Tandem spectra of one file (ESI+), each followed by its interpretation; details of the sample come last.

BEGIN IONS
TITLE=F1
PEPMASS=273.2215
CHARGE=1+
80.9480 12
81.0700 20 C6H9+
90.9767 100
93.0700 19 C7H9+
95.0857 36 C7H11+
97.0650 18 C6H9O+
105.0702 19 C8H9+
109.1013 13 C8H13+
111.0806 28 C7H11O+
119.0859 34 C9H11+
121.1014 16 C9H13+
123.1171 14 C9H15+
133.1014 15 C10H13+
145.1017 15 C11H13+
149.0966 17 C10H13O+
159.1169 22 C12H15+
215.1797 30 C16H23+ loss of C3H6O
216.1308 13
228.1961 26
239.1282 14
255.2106 16 C19H27+ loss of H2O
273.2217 31 C19H29O+ precursor
END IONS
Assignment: The ion is C19H29O+. (p = 0.97). Eluted at 321 s.
Ranked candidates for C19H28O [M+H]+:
- CC12CCC3C(CCC4CCCCC43C)C1=CCC2=O (0.18)
- CC12CCC3C(CCC4CCCCC43C)C1=CC(=O)C2 (in silico) (0.05)
- CC(C=CC1=C(C)CCCC1(C)C)=CC=CC(C)C=O (0.04)
- none of these (0.73)

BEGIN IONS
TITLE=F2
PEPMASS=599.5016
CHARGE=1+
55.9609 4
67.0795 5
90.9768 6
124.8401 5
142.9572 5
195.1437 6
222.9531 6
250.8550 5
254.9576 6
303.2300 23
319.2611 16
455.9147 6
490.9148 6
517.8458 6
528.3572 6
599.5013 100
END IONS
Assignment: The ion is C37H68NaO4+. This ion alone may not settle the call. Eluted at 490 s.

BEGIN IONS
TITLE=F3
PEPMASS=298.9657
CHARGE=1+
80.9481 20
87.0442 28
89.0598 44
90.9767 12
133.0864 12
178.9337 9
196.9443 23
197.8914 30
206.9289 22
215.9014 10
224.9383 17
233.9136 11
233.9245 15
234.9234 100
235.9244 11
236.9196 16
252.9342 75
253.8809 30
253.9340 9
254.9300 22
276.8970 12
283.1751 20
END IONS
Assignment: Reads as inorganic or metal-containing ion. (p = 0.80). Eluted at 503 s.

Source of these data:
Organism or sample type: Homo sapiens
Acquired on: Q Exactive
Preparation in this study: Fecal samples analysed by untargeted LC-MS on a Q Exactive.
Material: feces
Clinical group: inflammatory bowel disease
Data set: IBD Stool Samples Metabolomics
Keywords: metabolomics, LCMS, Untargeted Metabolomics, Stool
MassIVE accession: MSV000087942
